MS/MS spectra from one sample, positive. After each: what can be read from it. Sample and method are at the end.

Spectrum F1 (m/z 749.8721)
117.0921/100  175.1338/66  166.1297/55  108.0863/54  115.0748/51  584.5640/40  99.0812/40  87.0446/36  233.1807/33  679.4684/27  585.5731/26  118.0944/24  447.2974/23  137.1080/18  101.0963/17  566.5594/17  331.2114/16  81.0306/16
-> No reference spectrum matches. No formula scored well. By mass alone: 137.1080 C8H13N2+, 117.0921 C6H13O2+, 99.0812 C6H11O+, 87.0446 C4H7O2+. Retention time: 8.9 min.

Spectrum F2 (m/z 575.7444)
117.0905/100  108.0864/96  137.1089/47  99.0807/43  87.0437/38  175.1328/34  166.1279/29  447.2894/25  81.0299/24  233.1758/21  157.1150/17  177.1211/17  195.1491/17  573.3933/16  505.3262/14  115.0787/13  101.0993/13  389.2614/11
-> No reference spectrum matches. No formula scored well. By mass alone: 137.1089 C8H13N2+, 87.0437 C4H7O2+. Retention time: 9.2 min.

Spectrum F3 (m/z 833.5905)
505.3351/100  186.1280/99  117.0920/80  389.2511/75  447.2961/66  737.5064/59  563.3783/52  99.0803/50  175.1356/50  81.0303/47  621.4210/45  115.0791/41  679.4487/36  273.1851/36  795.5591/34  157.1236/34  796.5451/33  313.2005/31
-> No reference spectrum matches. No formula scored well. By mass alone: 157.1236 C9H17O2+, 117.0920 C6H13O2+. Retention time: 8.8 min.

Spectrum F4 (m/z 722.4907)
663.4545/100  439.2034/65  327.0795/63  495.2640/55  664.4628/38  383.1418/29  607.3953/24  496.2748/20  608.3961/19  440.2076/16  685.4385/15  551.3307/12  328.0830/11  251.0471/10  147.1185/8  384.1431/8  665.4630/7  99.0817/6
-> Tentative composition C44H69NO5P+. Confidence 0.58. Retention time: 9.1 min.
Peak assignments: 664.4628 = C42H65O4P+•; 663.4545 = C42H64O4P+ (loss of C2H5NO); 607.3953 = C38H56O4P+ (loss of C6H13NO); 551.3307 = C34H48O4P+ (loss of C10H21NO); 496.2748 = C30H41O4P+•; 439.2034 = C26H32O4P+; 383.1418 = C22H24O4P+; 327.0795 = C18H16O4P+; 251.0471 = C12H12O4P+; 147.1185 = C11H15+; 99.0817 = C6H11O+

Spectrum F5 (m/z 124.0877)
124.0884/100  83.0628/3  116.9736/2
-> The ion is C6H10N3+. A better scan would help confirm this. Retention time: 9.2 min.

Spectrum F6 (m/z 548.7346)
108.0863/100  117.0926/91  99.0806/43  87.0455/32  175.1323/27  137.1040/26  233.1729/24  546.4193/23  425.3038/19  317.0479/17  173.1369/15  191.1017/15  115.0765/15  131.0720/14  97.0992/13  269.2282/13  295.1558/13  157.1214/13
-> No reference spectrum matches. No formula scored well. By mass alone: 115.0765 C6H11O2+. Retention time: 8.9 min.

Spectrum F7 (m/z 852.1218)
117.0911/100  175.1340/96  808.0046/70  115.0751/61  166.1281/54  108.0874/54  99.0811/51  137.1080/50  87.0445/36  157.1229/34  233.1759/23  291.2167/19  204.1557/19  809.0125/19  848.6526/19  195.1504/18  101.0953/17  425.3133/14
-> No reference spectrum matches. No formula scored well. By mass alone: 137.1080 C8H13N2+, 99.0811 C6H11O+, 87.0445 C4H7O2+. Retention time: 9.1 min.

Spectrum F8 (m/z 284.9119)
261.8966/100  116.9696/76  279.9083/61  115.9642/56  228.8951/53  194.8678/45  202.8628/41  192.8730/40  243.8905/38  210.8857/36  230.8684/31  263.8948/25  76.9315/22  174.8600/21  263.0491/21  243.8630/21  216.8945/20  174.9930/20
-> Reads as inorganic or metal-containing ion. Confidence 0.65. Retention time: 9.2 min.

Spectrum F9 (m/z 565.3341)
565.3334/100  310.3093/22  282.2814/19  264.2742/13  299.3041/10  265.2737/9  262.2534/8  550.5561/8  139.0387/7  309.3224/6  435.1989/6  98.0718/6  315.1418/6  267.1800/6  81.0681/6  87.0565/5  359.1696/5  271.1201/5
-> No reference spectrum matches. No formula scored well. By mass alone: 87.0565 C3H7N2O+. Retention time: 9.4 min.

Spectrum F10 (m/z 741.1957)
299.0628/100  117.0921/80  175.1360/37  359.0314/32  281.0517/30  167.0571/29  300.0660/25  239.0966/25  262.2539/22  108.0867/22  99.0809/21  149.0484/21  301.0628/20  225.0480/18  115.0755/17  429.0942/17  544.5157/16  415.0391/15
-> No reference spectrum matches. No formula scored well. By mass alone: 117.0921 C6H13O2+. Retention time: 9.0 min.

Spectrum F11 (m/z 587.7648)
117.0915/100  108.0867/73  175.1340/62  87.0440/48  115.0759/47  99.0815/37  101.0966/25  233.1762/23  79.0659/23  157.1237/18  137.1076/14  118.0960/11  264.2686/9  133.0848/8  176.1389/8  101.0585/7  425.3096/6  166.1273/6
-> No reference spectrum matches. No formula scored well. By mass alone: 157.1237 C9H17O2+, 137.1076 C8H13N2+, 101.0966 C6H13O+, 99.0815 C6H11O+, 87.0440 C4H7O2+. Retention time: 9.4 min.

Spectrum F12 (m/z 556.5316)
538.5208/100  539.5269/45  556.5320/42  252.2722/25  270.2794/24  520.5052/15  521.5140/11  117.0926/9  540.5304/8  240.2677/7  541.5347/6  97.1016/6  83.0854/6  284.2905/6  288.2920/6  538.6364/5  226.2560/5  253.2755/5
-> C34H70NO4+; most likely C34H69NO4 as [M+H]+. No structure assigned. Likely class: Sphingolipids. A better scan would help confirm this. Confidence 0.91. Retention time: 9.2 min.
Peak assignments: 556.5320 = C34H70NO4+ precursor; 538.5208 = C34H68NO3+ (loss of H2O); 288.2920 = C17H38NO2+; 270.2794 = C17H36NO+; 117.0926 = C6H13O2+; 97.1016 = C7H13+; 83.0854 = C6H11+

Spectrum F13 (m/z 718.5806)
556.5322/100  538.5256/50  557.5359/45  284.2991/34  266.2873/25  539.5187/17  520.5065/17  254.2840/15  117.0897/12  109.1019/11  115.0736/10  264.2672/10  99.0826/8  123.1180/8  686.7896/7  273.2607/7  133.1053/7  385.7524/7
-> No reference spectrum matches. No formula scored well. By mass alone: 123.1180 C9H15+, 109.1019 C8H13+. Retention time: 8.8 min.

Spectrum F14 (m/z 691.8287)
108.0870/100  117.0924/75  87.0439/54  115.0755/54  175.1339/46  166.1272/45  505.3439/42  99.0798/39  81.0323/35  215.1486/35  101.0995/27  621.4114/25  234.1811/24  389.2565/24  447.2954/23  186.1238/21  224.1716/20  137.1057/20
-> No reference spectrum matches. No formula scored well. By mass alone: 117.0924 C6H13O2+, 87.0439 C4H7O2+. Retention time: 8.9 min.

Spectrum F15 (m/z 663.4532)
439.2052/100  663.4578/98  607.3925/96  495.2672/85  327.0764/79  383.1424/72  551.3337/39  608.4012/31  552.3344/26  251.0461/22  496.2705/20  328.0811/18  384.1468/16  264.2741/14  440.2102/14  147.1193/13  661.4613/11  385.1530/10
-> The ion is C42H64O4P+. A better scan would help confirm this. Confidence 0.94. Retention time: 9.0 min.
Peak assignments: 663.4578 = C42H64O4P+ precursor; 608.4012 = C38H57O4P+•; 607.3925 = C38H56O4P+ (loss of C4H8); 551.3337 = C34H48O4P+ (loss of C8H16); 495.2672 = C30H40O4P+ (loss of C12H24); 439.2052 = C26H32O4P+; 383.1424 = C22H24O4P+
Possible structures for C42H63O4P [M+H]+ (probability): Tris(2,4-di-tert-butylphenyl)phosphate, CC(C)(C)c1ccc(OP(=O)(Oc2ccc(C(C)(C)C)cc2C(C)(C)C)Oc2ccc(C(C)(C)C)cc2C(C)(C)C)c(C(C)(C)C)c1 0.16; none of these 0.84

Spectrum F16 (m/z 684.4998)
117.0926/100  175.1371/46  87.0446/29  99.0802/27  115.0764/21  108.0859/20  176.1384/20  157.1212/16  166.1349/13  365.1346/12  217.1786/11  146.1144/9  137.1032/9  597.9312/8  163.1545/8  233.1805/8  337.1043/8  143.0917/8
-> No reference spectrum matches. No formula scored well. By mass alone: 115.0764 C6H11O2+, 87.0446 C4H7O2+. Retention time: 8.9 min.

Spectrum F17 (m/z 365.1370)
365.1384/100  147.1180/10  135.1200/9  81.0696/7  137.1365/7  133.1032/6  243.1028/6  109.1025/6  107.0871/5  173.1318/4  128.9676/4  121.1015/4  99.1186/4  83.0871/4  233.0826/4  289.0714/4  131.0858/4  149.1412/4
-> Tentative composition C20H22NaO5+. Retention time: 8.8 min.

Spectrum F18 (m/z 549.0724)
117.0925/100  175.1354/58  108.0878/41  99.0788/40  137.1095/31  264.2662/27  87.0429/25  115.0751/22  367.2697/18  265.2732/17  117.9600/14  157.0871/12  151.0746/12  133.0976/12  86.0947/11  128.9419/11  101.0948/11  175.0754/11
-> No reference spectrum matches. No formula scored well. By mass alone: 157.0871 C8H13O3+, 133.0976 C5H13N2O2+. Retention time: 8.9 min.

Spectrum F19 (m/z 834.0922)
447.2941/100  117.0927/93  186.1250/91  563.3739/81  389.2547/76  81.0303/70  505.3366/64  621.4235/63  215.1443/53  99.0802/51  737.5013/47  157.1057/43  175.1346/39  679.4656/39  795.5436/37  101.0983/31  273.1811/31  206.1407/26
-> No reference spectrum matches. No formula scored well. Retention time: 8.9 min.

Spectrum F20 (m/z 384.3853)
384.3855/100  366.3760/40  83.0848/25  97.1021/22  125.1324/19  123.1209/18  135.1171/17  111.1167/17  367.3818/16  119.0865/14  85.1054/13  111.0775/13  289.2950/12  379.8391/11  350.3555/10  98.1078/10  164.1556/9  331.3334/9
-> The ion is C24H50NO2+. Retention time: 8.8 min.

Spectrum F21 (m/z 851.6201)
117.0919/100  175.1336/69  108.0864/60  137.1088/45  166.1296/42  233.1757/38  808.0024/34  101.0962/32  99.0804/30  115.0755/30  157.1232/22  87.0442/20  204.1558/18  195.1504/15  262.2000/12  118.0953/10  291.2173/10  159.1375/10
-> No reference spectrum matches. No formula scored well. By mass alone: 157.1232 C9H17O2+, 137.1088 C8H13N2+, 117.0919 C6H13O2+, 87.0442 C4H7O2+. Retention time: 9.1 min.

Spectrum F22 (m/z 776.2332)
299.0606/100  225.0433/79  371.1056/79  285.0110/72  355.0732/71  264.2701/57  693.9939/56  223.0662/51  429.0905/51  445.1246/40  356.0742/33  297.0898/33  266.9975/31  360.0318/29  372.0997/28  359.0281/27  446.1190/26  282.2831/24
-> Reads as siloxane background ion. A better scan would help confirm this. Confidence 0.93. Retention time: 9.0 min.

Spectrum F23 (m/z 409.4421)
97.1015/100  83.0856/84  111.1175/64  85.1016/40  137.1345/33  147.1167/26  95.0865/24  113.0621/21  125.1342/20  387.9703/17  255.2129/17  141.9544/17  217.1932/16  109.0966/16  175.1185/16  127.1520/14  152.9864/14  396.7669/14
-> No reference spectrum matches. No formula scored well. By mass alone: 111.1175 C8H15+, 97.1015 C7H13+, 95.0865 C7H11+, 85.1016 C6H13+, 83.0856 C6H11+. Retention time: 8.9 min.

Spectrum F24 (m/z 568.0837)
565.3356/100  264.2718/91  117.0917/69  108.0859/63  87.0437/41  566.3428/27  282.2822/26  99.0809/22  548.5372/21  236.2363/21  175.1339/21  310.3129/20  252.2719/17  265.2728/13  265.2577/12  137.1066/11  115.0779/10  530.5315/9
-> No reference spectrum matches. No formula scored well. By mass alone: 117.0917 C6H13O2+, 87.0437 C4H7O2+. Retention time: 9.2 min.

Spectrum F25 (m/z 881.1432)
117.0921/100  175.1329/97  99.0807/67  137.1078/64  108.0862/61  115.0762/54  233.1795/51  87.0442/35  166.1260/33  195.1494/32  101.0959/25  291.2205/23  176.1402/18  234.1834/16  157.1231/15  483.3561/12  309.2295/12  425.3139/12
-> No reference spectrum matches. No formula scored well. By mass alone: 137.1078 C8H13N2+, 117.0921 C6H13O2+, 115.0762 C6H11O2+, 87.0442 C4H7O2+. Retention time: 9.3 min.

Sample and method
Organism or sample type: Homo sapiens
Instrument: maXis
Material: stool
Treatment: antibiotic use: Never
Cesarean delivery: No
Extract: 90% ethanol
Clinical group: rotavirus vaccine non-responder
Study: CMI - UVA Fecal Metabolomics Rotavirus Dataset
